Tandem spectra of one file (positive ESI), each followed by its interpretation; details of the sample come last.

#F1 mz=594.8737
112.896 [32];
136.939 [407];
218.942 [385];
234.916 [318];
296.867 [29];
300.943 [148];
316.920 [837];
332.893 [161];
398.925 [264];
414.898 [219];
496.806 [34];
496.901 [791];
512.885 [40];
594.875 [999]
Reads as inorganic or metal-containing ion. RT 0.4 min.

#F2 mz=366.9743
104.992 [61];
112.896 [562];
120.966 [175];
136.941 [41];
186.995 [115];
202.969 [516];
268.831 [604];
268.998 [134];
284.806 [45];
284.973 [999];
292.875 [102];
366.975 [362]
Reads as inorganic or metal-containing ion. RT 0.4 min.

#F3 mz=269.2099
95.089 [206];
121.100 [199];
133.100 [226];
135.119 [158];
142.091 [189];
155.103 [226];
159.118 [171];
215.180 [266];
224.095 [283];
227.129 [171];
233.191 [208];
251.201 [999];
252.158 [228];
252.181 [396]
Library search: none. Formula: undetermined. Precursor loses H2O to 251.201. RT 0.1 min.

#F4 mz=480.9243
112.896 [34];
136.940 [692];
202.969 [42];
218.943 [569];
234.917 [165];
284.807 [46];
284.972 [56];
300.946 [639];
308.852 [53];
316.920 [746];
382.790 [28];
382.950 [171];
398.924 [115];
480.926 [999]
Reads as inorganic or metal-containing ion. RT 0.4 min.

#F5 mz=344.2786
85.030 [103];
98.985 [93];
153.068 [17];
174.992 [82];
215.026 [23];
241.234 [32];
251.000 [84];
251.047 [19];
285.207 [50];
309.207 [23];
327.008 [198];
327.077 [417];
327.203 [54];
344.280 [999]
Ion formula C19H38NO4+; adduct and structure open. RT 0.7 min.

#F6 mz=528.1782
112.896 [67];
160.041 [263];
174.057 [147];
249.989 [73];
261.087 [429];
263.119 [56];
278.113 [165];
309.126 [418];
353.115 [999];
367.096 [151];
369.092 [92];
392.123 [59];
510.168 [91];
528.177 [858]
C26H30N3O7S+; most likely C26H29N3O7S as [M+H]+. No structure assigned. A better scan would help confirm this. RT 0.3 min.
Peak formulas, by exact mass: 528.177 = C26H30N3O7S+ (precursor); 510.168 = C26H28N3O6S+ (loss of H2O); 278.113 = C13H16N3O4+; 261.087 = C13H13N2O4+; 174.057 = C7H12NO2S+
Chance of each structure for C26H29N3O7S [M+H]+: CC1(C)SC(C(NC(=O)Cc2ccccc2)C(=O)O)N(C(=O)CNC(=O)Cc2ccccc2)C1C(=O)O, p=15%; other, p=85%

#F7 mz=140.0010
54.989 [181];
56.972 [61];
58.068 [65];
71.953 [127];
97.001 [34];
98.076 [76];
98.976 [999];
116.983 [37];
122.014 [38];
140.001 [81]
Reads as inorganic or metal-containing ion. RT 0.1 min.

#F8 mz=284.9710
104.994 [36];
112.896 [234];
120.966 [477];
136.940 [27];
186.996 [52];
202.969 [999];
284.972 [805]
Reads as inorganic or metal-containing ion. RT 0.4 min.

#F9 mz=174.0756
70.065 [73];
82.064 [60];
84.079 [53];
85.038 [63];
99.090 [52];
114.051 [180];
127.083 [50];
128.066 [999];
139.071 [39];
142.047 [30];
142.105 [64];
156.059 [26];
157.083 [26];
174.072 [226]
Tentative composition C7H12NO4+. This ion alone may not settle the call. RT 0.4 min.

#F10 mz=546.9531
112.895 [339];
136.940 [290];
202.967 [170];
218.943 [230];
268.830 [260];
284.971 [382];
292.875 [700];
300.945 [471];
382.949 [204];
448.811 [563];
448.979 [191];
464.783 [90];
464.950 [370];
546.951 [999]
Reads as inorganic or metal-containing ion. RT 0.4 min.

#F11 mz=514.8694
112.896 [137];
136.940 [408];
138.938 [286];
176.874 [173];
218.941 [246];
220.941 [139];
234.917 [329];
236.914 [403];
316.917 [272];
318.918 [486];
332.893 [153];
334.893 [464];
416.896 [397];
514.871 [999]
Reads as inorganic or metal-containing ion. RT 0.4 min.

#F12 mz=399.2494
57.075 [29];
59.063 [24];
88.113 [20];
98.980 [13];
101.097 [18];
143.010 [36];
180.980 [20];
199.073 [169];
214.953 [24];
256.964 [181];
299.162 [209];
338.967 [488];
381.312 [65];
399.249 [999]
Tentative composition C18H40O7P+. RT 0.2 min.

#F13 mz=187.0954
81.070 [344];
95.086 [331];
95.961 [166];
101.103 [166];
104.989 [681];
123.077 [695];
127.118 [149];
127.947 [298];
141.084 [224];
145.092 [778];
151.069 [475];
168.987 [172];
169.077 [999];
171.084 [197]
Tentative composition C9H15O4+. A better scan would help confirm this. RT 0.2 min.

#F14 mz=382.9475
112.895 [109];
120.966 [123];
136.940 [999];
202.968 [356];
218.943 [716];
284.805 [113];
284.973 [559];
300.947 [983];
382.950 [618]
Reads as inorganic or metal-containing ion. RT 0.4 min.

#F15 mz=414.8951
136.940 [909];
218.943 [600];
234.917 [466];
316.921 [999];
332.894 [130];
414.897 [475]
Reads as inorganic or metal-containing ion. RT 0.4 min.

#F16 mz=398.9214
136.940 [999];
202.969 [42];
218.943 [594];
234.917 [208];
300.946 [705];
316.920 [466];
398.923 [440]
Reads as inorganic or metal-containing ion. RT 0.4 min.

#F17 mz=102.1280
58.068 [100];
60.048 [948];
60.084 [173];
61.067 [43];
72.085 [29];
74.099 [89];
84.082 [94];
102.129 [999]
Tentative composition C6H16N+. RT 0.8 min.

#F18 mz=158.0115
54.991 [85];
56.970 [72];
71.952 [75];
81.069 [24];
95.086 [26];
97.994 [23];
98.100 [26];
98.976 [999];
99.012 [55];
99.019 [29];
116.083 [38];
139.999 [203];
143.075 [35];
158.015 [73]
Reads as inorganic or metal-containing ion. RT 0.1 min.

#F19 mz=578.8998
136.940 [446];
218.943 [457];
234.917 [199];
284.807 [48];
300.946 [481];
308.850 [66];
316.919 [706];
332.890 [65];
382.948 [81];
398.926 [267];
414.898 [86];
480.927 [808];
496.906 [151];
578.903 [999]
Reads as inorganic or metal-containing ion. RT 0.4 min.

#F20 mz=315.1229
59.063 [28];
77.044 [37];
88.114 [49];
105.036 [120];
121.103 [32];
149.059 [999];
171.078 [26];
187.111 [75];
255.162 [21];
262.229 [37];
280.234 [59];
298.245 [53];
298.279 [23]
Tentatively Diethylene glycol dibenzoate, O=C(OCCOCCOC(=O)c1ccccc1)c1ccccc1 (C18H18O5, [M+H]+). A better scan would help confirm this. RT 0.7 min.
Peak formulas, by exact mass: 187.111 = C13H15O+ (loss of C5H4O4); 149.059 = C9H9O2+ (loss of C9H10O3)
Chance of each structure for C18H18O5 [M+H]+: Diethylene glycol dibenzoate, O=C(OCCOCCOC(=O)c1ccccc1)c1ccccc1, p=54%; other, p=46%

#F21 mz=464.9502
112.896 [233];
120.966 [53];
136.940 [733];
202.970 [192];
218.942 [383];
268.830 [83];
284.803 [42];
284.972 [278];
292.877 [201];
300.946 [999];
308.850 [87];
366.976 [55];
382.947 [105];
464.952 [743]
Reads as inorganic or metal-containing ion. RT 0.4 min.

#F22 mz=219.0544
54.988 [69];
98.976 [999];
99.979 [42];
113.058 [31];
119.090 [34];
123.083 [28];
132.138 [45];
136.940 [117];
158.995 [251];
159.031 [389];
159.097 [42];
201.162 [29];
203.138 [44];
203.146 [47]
Reads as metal adduct ion. RT 0.8 min.

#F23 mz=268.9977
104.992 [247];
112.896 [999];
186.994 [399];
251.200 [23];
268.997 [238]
Likely salt cluster ion: C6H9O6Na4+. RT 0.4 min.

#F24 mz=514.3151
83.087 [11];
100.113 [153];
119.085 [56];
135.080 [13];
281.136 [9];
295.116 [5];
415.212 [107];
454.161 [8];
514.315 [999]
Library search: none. Ranked ion formulas (unconfirmed): C30H44NO6+, score 0.61. If C30H44NO6+: fragment formulas: 415.212 C24H31O6+, 281.136 C15H21O5+, 135.080 C9H11O+, 119.085 C9H11+, 100.113 C6H14N+. RT 0.6 min.

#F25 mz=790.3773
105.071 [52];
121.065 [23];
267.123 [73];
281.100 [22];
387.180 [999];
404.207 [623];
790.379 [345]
C44H56NO12+; most likely C22H26O6 as [2M+NH4]+. No structure assigned. This ion alone may not settle the call. RT 0.6 min.
Peak formulas, by exact mass: 790.379 = C44H56NO12+ (precursor); 404.207 = C22H30NO6+; 387.180 = C22H27O6+; 267.123 = C14H19O5+; 105.071 = C8H9+

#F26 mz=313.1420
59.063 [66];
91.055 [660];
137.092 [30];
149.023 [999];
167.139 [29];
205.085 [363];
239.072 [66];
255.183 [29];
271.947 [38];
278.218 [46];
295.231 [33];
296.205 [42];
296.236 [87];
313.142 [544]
Tentative composition C19H21O4+. The call may need more than this one scan. RT 0.2 min.
Peak formulas, by exact mass: 313.142 = C19H21O4+ (precursor); 239.072 = C15H11O3+ (loss of C4H10O); 205.085 = C12H13O3+ (loss of C7H8O); 149.023 = C8H5O3+ (loss of C11H16O); 91.055 = C7H7+
Chance of each structure for C19H20O4 [M+H]+: Benzyl butyl phthalate, CCCCOC(=O)c1ccccc1C(=O)OCc1ccccc1, p=48%; other, p=52%

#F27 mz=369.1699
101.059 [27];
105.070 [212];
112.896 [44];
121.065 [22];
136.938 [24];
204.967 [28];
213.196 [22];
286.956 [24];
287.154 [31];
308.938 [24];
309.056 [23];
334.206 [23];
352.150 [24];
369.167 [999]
Tentative composition C22H25O5+. This ion alone may not settle the call. RT 0.6 min.

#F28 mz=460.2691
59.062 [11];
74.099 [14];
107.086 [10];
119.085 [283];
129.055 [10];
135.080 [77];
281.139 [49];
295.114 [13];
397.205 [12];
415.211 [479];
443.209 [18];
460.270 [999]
Tentative composition C26H38NO6+. RT 0.7 min.
Peak formulas, by exact mass: 460.270 = C26H38NO6+ (precursor); 415.211 = C24H31O6+ (loss of C2H7N); 281.139 = C15H21O5+ (loss of C11H17NO); 135.080 = C9H11O+; 119.085 = C9H11+

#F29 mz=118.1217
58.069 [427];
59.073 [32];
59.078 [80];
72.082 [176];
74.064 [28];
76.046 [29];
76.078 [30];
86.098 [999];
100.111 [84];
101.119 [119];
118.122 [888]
Tentative composition C6H16NO+. This ion alone may not settle the call. RT 0.1 min.

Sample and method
Source: Homo sapiens
This injection: material: cultured cells; genotype: ACADM knockdown (shACADM6); strain: GSC 8-11
Title: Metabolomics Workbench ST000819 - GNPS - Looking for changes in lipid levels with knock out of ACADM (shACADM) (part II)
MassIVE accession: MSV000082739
